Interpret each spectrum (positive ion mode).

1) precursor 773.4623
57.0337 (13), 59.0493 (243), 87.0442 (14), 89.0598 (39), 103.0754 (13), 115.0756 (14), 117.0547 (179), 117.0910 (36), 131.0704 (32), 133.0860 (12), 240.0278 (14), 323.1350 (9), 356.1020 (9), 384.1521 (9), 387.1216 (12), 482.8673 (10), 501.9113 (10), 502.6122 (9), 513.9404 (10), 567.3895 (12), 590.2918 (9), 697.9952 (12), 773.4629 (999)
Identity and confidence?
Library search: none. No confident formula. Low-mass fragments fit 117.0547 C5H9O3+, 89.0598 C4H9O2+, 87.0442 C4H7O2+, 59.0493 C3H7O+, 57.0337 C3H5O+. Possible markers: 89.0598 (polyethylene glycol unit). tR 1139 s.

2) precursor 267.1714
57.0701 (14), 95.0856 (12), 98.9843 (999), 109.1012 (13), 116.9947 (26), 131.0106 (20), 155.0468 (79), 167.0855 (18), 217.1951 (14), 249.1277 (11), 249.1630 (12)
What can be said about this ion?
Likely Tributyl phosphate, CCCCOP(=O)(OCCCC)OCCCC (C12H27O4P, [M+H]+). Likely class: Organic phosphoric acids and derivatives. tR 1151 s.
Peak assignments: 98.9843 H4O4P+; 155.0468 C4H12O4P+
Ranked candidates for C12H27O4P [M+H]+: Tributyl phosphate, CCCCOP(=O)(OCCCC)OCCCC 0.74; something else 0.26

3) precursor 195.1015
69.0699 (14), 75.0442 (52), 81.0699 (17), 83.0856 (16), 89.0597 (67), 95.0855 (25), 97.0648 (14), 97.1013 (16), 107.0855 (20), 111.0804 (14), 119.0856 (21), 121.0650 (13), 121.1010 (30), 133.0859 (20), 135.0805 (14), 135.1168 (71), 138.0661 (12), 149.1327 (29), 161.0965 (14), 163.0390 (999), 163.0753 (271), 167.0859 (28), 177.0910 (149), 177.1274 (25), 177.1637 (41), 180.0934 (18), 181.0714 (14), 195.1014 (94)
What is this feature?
Ion C11H15O3+, likely [M+H]+ of C11H14O3; structure open. Much of the strong signal is not assigned to this ion. tR 1146 s.

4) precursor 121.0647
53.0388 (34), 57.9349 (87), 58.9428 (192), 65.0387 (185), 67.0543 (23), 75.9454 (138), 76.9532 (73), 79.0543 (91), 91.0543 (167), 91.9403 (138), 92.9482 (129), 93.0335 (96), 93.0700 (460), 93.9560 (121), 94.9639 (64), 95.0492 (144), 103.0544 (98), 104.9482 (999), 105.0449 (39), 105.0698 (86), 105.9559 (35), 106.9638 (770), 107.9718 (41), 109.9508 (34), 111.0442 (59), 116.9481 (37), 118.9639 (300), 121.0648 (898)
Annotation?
Tentative composition C8H9O+. tR 1150 s.

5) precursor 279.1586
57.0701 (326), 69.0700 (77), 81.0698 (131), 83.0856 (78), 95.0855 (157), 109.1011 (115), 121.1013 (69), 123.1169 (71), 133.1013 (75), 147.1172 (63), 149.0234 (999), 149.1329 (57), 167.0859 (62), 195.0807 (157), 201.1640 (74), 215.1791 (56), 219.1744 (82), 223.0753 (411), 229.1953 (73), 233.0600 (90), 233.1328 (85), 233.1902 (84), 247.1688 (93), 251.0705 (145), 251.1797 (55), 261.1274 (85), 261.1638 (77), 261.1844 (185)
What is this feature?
Ion C16H23O4+, likely [M+H]+ of C16H22O4; structure open. Likely class: Benzene and substituted derivatives. tR 1144 s.
Peak assignments: 57.0701 C4H9+; 69.0700 C5H9+; 81.0698 C6H9+; 83.0856 C6H11+; 95.0855 C7H11+; 109.1011 C8H13+; 121.1013 C9H13+; 123.1169 C9H15+; 133.1013 C10H13+; 147.1172 C11H15+; 149.0234 C8H5O3+; 149.1329 C11H17+; 167.0859 C13H11+; 195.0807 C14H11O+ (loss of C2H12O3); 201.1640 C15H21+ (loss of CH2O4)
Ranked candidates for C16H22O4 [M+H]+: Dibutyl phthalate, CCCCOC(=O)c1ccccc1C(=O)OCCCC 0.26; Diisobutyl phthalate, CC(C)COC(=O)c1ccccc1C(=O)OCC(C)C 0.05; something else 0.69

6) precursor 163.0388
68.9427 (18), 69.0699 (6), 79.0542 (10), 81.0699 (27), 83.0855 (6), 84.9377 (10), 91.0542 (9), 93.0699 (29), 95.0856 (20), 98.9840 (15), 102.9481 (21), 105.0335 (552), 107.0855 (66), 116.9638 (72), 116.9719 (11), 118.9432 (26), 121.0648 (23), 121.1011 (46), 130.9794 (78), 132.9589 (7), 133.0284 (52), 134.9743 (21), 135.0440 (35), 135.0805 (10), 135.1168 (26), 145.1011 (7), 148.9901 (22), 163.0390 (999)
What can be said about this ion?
Tentative composition C9H7O3+. tR 1143 s.
Peak assignments: 105.0335 C7H5O+ (loss of C2H2O2); 133.0284 C8H5O2+ (loss of CH2O); 135.0440 C8H7O2+ (loss of CO); 163.0390 C9H7O3+ precursor

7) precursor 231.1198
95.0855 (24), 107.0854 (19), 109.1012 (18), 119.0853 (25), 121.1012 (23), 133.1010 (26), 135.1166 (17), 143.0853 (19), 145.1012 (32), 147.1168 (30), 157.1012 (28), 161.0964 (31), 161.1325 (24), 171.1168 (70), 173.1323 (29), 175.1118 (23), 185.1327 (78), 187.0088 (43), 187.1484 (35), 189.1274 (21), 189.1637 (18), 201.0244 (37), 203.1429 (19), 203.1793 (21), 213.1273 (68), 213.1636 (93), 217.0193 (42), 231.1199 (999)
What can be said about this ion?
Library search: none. No confident formula. Low-mass fragments fit 173.1323 C13H17+, 171.1168 C13H15+, 157.1012 C12H13+, 147.1168 C11H15+, 145.1012 C11H13+, 143.0853 C11H11+, 133.1010 C10H13+, 121.1012 C9H13+, 119.0853 C9H11+, 107.0854 C8H11+, 95.0855 C7H11+. tR 1141 s.

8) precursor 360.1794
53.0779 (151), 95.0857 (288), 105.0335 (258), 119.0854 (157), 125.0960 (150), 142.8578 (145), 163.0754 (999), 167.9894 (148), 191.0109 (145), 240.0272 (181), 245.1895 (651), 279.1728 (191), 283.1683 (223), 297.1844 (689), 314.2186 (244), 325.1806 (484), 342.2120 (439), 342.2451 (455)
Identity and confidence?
Tentative composition C20H26NO5+. A better scan would help confirm this. tR 1136 s.

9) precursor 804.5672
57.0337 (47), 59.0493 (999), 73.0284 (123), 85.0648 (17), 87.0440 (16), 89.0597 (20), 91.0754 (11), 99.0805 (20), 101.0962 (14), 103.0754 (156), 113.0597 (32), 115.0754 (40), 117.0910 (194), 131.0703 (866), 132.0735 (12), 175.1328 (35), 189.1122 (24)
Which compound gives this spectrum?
Tentatively CC(O)COC(C)COC(C)COC(C)COC(C)COC(C)COC(C)COC(C)COC(C)COC(C)COC(C)COC(C)COCCC(=O)O (C39H78O15, [M+NH4]+). tR 1149 s.
Peak assignments: 57.0337 C3H5O+; 59.0493 C3H7O+; 73.0284 C3H5O2+; 103.0754 C5H11O2+; 117.0910 C6H13O2+; 131.0703 C6H11O3+
Ranked candidates for C39H78O15 [M+NH4]+: CC(O)COC(C)COC(C)COC(C)COC(C)COC(C)COC(C)COC(C)COC(C)COC(C)COC(C)COC(C)COCCC(=O)O 0.65; something else 0.35

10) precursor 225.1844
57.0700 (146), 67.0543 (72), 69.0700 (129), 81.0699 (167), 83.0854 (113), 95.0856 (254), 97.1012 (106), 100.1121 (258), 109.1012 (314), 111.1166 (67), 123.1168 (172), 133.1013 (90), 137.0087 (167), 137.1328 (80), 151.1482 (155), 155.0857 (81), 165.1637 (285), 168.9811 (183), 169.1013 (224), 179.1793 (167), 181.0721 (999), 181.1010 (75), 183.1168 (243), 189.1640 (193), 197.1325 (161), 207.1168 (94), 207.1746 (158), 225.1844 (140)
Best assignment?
Ion formula C14H25O2+; adduct and structure open. tR 1143 s.
Peak assignments: 57.0700 C4H9+; 67.0543 C5H7+; 69.0700 C5H9+; 81.0699 C6H9+; 83.0854 C6H11+; 95.0856 C7H11+; 97.1012 C7H13+; 109.1012 C8H13+; 111.1166 C8H15+; 123.1168 C9H15+; 137.1328 C10H17+ (loss of C4H8O2); 151.1482 C11H19+ (loss of C3H6O2); 165.1637 C12H21+ (loss of C2H4O2); 179.1793 C13H23+ (loss of CH2O2); 189.1640 C14H21+ (loss of 2 H2O); 207.1746 C14H23O+ (loss of H2O); 225.1844 C14H25O2+ precursor

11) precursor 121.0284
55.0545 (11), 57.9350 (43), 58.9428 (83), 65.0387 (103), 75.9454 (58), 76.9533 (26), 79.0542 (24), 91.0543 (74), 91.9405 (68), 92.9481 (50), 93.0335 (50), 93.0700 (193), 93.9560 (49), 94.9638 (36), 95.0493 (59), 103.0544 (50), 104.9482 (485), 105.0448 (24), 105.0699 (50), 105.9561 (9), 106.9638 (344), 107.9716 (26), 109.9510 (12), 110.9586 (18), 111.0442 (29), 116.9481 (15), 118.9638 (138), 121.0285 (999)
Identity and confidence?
Tentative composition C7H5O2+. tR 1148 s.

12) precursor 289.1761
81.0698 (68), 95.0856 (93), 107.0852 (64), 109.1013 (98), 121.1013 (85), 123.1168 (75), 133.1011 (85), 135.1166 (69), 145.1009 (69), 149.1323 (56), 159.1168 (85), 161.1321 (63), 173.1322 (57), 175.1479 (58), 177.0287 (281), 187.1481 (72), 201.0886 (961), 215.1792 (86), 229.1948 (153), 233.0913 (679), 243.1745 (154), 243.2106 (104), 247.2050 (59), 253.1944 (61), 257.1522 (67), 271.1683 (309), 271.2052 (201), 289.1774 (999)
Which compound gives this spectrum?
Tentative composition C13H25N2O5+. The call may need more than this one scan. tR 1143 s.

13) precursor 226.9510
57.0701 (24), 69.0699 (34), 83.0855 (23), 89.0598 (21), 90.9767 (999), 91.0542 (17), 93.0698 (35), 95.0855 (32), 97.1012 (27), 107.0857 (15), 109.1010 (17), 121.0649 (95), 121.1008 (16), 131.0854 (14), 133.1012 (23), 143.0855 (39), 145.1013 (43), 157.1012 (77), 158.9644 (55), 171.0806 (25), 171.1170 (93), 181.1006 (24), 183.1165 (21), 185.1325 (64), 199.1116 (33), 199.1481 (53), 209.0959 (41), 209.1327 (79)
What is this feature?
Likely salt cluster ion: C3HO4F3Na3+. A better scan would help confirm this. tR 1137 s.

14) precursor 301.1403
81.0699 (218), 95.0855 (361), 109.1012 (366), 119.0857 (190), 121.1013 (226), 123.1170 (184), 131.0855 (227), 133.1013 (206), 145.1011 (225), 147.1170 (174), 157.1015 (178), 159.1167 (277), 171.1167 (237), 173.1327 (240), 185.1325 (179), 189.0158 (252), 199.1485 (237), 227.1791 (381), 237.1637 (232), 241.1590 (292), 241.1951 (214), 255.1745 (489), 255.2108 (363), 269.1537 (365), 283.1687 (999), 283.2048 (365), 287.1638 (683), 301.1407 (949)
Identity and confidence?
Tentative composition C16H22NaO4+. tR 1143 s.
Peak assignments: 81.0699 C6H9+; 95.0855 C7H11+; 109.1012 C8H13+; 119.0857 C9H11+; 121.1013 C9H13+; 123.1170 C9H15+; 131.0855 C10H11+; 133.1013 C10H13+; 145.1011 C11H13+; 147.1170 C11H15+; 157.1015 C12H13+; 159.1167 C12H15+; 171.1167 C13H15+; 173.1327 C13H17+; 185.1325 C14H17+; 189.0158 C8H6NaO4+; 199.1485 C15H19+; 301.1407 C16H22NaO4+ precursor

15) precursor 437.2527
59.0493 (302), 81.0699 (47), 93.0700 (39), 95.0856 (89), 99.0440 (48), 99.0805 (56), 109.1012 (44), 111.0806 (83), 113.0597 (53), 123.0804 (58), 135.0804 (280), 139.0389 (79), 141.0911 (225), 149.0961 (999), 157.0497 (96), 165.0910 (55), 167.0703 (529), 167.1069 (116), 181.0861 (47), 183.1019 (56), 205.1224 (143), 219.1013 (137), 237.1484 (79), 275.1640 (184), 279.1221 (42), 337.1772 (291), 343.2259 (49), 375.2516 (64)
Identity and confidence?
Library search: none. Ranked ion formulas (unconfirmed): C24H37O7+ (93% of fragment height). Top candidate: [M+H]+ of C24H36O7. Under C24H37O7+: main product ions: 375.2516 C23H35O4+, 343.2259 C22H31O3+, 279.1221 C15H19O5+, 275.1640 C17H23O3+, 237.1484 C14H21O3+, 219.1013 C13H15O3+, 205.1224 C13H17O2+, 183.1019 C10H15O3+, 181.0861 C10H13O3+, 167.1069 C10H15O2+, 167.0703 C9H11O3+, 165.0910 C10H13O2+, 157.0497 C7H9O4+, 149.0961 C10H13O+, 141.0911 C8H13O2+, 139.0389 C7H7O3+, 135.0804 C9H11O+, 123.0804 C8H11O+, 113.0597 C6H9O2+, 111.0806 C7H11O+, 109.1012 C8H13+, 99.0805 C6H11O+, 99.0440 C5H7O2+, 95.0856 C7H11+, 81.0699 C6H9+, 59.0493 C3H7O+. tR 1136 s.

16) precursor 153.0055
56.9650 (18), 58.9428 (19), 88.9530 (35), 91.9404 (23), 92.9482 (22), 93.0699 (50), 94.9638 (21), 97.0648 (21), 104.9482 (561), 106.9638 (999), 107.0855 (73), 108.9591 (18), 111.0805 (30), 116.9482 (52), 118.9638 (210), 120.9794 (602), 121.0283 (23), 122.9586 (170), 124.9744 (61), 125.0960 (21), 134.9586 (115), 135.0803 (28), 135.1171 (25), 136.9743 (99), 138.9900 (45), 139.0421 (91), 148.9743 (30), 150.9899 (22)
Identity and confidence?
Reads as inorganic or metal-containing ion. tR 1142 s.

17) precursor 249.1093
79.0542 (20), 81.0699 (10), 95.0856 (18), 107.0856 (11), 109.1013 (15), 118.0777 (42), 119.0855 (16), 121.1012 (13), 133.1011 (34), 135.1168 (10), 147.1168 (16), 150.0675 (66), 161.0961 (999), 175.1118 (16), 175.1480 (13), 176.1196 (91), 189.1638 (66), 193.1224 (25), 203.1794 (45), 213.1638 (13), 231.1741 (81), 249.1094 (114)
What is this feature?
Tentative composition C12H18NaO4+. The call may need more than this one scan. tR 1143 s.
Peak assignments: 161.0961 C11H13O+ (loss of CH5NaO3); 249.1094 C12H18NaO4+ precursor

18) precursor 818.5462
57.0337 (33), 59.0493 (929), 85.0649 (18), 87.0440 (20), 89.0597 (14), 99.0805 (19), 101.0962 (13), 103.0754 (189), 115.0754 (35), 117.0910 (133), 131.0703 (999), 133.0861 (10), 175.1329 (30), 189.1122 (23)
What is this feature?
Tentative composition C39H80NO16+. tR 1146 s.
Peak assignments: 59.0493 C3H7O+; 103.0754 C5H11O2+; 117.0910 C6H13O2+; 131.0703 C6H11O3+

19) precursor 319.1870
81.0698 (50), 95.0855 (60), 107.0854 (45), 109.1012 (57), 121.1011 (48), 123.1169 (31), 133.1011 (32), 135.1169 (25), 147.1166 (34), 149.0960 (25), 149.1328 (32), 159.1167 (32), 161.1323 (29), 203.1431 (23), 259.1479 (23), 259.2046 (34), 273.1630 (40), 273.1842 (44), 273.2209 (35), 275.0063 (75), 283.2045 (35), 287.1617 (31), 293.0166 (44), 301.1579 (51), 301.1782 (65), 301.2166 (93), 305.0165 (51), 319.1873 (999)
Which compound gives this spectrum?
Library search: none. No confident formula. Losses from the precursor: H2O to 301.1782, CH4O to 287.1617. Low-mass fragments fit 161.1323 C12H17+, 149.1328 C11H17+, 147.1166 C11H15+, 135.1169 C10H15+, 133.1011 C10H13+, 123.1169 C9H15+, 121.1011 C9H13+, 109.1012 C8H13+, 107.0854 C8H11+, 95.0855 C7H11+, 81.0698 C6H9+. tR 1142 s.

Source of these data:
Instrument: Q Exactive HF
Run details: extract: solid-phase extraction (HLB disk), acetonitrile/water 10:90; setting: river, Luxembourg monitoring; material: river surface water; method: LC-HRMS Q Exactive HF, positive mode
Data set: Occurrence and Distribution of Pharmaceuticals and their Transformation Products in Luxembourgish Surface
